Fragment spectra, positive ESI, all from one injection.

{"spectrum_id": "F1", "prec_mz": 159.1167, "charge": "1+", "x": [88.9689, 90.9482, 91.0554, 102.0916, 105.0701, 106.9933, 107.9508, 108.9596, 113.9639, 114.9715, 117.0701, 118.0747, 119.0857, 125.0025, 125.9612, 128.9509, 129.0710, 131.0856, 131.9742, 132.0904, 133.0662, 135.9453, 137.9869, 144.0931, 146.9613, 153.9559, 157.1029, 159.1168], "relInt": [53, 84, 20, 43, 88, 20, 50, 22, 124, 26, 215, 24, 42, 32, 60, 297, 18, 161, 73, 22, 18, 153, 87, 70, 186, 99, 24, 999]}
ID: Ion formula probably C12H15+. Possibly formed in the source. tR 4.2 min.

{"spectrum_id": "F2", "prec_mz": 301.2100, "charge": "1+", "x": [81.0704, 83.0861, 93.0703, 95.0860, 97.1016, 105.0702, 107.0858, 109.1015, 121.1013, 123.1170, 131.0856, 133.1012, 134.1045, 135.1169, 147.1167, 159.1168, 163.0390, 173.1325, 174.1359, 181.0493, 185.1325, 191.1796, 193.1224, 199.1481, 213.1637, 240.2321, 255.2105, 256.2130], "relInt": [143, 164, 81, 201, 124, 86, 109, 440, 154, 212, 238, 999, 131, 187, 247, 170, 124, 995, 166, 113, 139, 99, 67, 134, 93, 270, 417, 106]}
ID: Ranked ion formulas (unconfirmed): C15H29N2O4+ (score 0.08, explains 85%). Low-mass fragments fit 135.1169 C10H15+, 123.1170 C9H15+, 97.1016 C7H13+, 95.0860 C7H11+, 93.0703 C7H9+, 83.0861 C6H11+, 81.0704 C6H9+. tR 4.3 min.

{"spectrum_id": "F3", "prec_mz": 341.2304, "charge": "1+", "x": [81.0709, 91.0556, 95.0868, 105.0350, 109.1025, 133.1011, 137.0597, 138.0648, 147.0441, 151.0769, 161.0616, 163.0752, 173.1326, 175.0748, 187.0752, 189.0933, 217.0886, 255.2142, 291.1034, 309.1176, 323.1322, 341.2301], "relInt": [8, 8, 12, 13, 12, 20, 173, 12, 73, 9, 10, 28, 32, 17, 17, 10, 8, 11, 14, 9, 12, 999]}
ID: Low-mass fragments fit 173.1326 C13H17+, 95.0868 C7H11+. tR 4.4 min.

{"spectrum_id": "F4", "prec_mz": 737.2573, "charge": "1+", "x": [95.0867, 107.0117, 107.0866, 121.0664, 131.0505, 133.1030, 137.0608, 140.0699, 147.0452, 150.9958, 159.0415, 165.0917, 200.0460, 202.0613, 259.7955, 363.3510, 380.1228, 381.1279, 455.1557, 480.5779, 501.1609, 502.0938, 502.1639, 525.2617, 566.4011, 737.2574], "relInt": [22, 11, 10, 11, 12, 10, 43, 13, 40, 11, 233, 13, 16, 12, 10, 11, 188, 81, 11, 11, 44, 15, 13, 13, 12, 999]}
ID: Low-mass fragments fit 137.0608 C8H9O2+, 95.0867 C7H11+. tR 4.4 min.

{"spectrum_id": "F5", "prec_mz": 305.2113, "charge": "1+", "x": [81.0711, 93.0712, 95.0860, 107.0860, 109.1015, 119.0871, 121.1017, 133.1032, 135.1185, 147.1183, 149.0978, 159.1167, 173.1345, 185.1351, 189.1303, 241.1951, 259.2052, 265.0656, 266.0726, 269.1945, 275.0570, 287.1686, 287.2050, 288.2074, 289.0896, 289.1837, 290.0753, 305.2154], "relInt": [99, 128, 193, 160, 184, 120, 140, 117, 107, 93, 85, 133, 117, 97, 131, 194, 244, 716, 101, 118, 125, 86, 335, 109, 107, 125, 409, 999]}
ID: Mass differences fit CH2O2 to 259.2052, CH2O2 + H2O to 241.1951. Low-mass fragments fit 159.1167 C12H15+, 109.1015 C8H13+, 107.0860 C8H11+, 95.0860 C7H11+, 93.0712 C7H9+, 81.0711 C6H9+. tR 4.4 min.

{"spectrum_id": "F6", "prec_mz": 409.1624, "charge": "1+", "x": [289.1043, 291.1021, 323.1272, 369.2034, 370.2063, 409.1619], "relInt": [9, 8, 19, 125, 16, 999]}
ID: Ion formula C22H26NaO6+; adduct and structure open. Another ion of the same compound would help confirm this. tR 4.4 min.

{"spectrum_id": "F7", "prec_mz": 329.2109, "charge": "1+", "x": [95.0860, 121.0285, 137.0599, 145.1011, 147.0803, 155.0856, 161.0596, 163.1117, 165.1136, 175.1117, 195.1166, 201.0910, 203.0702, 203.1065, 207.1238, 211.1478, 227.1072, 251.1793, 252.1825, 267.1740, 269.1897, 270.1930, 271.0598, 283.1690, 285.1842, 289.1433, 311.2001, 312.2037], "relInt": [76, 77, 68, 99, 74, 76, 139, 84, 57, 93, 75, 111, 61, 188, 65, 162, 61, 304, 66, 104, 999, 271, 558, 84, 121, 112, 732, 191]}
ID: C21H29O3+; most likely C21H28O3 as [M+H]+. No structure assigned. (p = 0.72). tR 4.4 min.
Peak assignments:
- 95.0860 = C7H11+
- 121.0285 = C7H5O2+
- 137.0599 = C8H9O2+
- 145.1011 = C11H13+
- 147.0803 = C10H11O+
- 155.0856 = C12H11+
- 161.0596 = C10H9O2+
- 163.1117 = C11H15O+
- 175.1117 = C12H15O+
- 195.1166 = C15H15+
- 201.0910 = C13H13O2+
- 203.0702 = C12H11O3+
- 203.1065 = C13H15O2+
- 211.1478 = C16H19+
- 227.1072 = C15H15O2+
- 251.1793 = C19H23+ (loss of C2H6O3)
- 267.1740 = C19H23O+ (loss of C2H6O2)
- 269.1897 = C19H25O+ (loss of C2H4O2)
- 283.1690 = C19H23O2+ (loss of C2H6O)
- 285.1842 = C19H25O2+ (loss of C2H4O)
- 311.2001 = C21H27O2+ (loss of H2O)

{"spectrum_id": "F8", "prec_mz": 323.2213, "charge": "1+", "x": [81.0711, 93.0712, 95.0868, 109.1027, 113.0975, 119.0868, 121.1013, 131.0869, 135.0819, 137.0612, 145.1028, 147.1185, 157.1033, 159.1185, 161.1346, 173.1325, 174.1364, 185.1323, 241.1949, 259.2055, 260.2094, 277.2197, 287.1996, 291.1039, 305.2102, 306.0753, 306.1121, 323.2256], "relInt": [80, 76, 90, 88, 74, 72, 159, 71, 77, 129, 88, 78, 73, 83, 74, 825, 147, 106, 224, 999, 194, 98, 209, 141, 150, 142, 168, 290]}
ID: C19H31O4+; most likely C19H30O4 as [M+H]+. No structure assigned. (p = 0.80). tR 4.5 min.
Peak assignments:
- 81.0711 = C6H9+
- 95.0868 = C7H11+
- 119.0868 = C9H11+
- 173.1325 = C13H17+
- 241.1949 = C18H25+ (loss of CH6O4)
- 259.2055 = C18H27O+ (loss of CH2O2 + H2O)
- 287.1996 = C19H27O2+ (loss of 2 H2O)
- 305.2102 = C19H29O3+ (loss of H2O)
- 323.2256 = C19H31O4+ (precursor)

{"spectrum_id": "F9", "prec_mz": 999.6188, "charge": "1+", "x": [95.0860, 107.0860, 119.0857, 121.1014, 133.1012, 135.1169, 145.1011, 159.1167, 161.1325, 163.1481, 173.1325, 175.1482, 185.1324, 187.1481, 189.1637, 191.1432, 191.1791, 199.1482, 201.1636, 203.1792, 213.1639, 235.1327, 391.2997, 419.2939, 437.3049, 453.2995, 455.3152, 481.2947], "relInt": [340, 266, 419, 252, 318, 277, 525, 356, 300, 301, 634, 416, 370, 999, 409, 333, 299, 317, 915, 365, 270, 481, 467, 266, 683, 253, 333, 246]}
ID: Low-mass fragments fit 173.1325 C13H17+, 163.1481 C12H19+, 161.1325 C12H17+, 159.1167 C12H15+, 145.1011 C11H13+, 135.1169 C10H15+, 119.0857 C9H11+, 107.0860 C8H11+, 95.0860 C7H11+. tR 4.5 min.

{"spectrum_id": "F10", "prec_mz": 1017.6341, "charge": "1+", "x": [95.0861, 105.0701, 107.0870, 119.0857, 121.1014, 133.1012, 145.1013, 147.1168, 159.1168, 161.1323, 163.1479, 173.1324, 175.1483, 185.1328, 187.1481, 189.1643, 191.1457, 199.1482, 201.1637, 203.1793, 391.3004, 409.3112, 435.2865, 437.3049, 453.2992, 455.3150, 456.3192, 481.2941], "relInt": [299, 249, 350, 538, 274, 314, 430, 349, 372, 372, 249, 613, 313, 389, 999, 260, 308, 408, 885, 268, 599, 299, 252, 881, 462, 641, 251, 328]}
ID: Low-mass fragments fit 173.1324 C13H17+, 163.1479 C12H19+, 161.1323 C12H17+, 159.1168 C12H15+, 147.1168 C11H15+, 145.1013 C11H13+, 119.0857 C9H11+, 105.0701 C8H9+, 95.0861 C7H11+. tR 4.5 min.

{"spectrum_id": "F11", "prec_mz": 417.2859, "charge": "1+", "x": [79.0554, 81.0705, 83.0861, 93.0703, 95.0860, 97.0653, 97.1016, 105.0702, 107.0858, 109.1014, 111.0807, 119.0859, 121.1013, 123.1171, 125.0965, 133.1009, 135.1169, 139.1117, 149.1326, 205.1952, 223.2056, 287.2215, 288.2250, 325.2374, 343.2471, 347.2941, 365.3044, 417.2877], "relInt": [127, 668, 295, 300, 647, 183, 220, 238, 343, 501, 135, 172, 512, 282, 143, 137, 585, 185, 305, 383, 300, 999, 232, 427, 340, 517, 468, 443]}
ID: Ion formula probably C22H41O7+. tR 4.5 min.
Peak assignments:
- 79.0554 = C6H7+
- 81.0705 = C6H9+
- 83.0861 = C6H11+
- 93.0703 = C7H9+
- 95.0860 = C7H11+
- 97.0653 = C6H9O+
- 97.1016 = C7H13+
- 105.0702 = C8H9+
- 107.0858 = C8H11+
- 109.1014 = C8H13+
- 111.0807 = C7H11O+
- 119.0859 = C9H11+
- 123.1171 = C9H15+
- 125.0965 = C8H13O+
- 135.1169 = C10H15+
- 139.1117 = C9H15O+
- 149.1326 = C11H17+
- 205.1952 = C15H25+
- 223.2056 = C15H27O+
- 287.2215 = C16H31O4+
- 325.2374 = C19H33O4+ (loss of C3H8O3)
- 343.2471 = C19H35O5+ (loss of C3H6O2)
- 417.2877 = C22H41O7+ (precursor)

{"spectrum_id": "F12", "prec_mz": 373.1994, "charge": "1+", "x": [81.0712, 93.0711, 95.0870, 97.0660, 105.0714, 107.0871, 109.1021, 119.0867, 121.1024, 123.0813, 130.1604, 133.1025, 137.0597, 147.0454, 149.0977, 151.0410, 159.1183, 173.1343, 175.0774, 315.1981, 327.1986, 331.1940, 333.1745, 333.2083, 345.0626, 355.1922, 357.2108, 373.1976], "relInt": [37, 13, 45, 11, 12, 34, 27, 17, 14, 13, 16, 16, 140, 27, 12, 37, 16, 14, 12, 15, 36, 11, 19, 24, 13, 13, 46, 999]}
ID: Ion formula probably C20H30NaO5+. A better scan would help confirm this. tR 4.5 min.

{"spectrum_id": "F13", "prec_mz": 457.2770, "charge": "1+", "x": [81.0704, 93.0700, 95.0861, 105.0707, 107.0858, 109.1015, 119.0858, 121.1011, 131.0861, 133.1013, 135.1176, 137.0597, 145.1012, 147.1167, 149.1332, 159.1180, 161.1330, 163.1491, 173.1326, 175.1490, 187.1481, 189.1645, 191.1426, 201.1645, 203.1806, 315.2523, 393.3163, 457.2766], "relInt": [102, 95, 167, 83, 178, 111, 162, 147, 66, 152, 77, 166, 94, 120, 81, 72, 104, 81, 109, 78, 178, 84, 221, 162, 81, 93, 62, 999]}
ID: Ranked ion formulas (unconfirmed): C24H41O8+ (score 0.20, explains 100%). Low-mass fragments fit 173.1326 C13H17+, 163.1491 C12H19+, 161.1330 C12H17+, 159.1180 C12H15+, 149.1332 C11H17+, 147.1167 C11H15+, 145.1012 C11H13+, 135.1176 C10H15+, 131.0861 C10H11+, 119.0858 C9H11+, 109.1015 C8H13+, 107.0858 C8H11+, 105.0707 C8H9+, 95.0861 C7H11+, 93.0700 C7H9+, 81.0704 C6H9+. tR 4.5 min.

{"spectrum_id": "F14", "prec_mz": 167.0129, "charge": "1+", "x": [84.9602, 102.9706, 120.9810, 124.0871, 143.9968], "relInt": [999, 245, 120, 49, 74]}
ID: Reads as inorganic or metal-containing ion. (p = 0.80). tR 4.7 min.

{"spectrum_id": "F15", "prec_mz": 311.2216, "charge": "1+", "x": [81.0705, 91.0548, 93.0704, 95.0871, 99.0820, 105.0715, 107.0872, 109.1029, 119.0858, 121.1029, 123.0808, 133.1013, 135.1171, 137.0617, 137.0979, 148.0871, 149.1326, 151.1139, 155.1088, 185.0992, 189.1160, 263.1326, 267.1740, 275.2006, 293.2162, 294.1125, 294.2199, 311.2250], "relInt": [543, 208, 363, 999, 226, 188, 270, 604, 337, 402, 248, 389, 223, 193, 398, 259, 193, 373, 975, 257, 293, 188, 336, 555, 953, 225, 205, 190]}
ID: Ion formula C18H31O4+; adduct and structure open. A better scan would help confirm this. Much of the strong signal is not assigned to this ion. tR 4.7 min.

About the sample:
Study organism: Homo sapiens
Acquired on: Q Exactive
Preparation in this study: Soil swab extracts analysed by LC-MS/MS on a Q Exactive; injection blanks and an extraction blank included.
Sample: setting: pine forest; time: 0 days since placement; health: pre rupture; treatment: corpse decomposition; material: soil beneath corpse left hip
Project: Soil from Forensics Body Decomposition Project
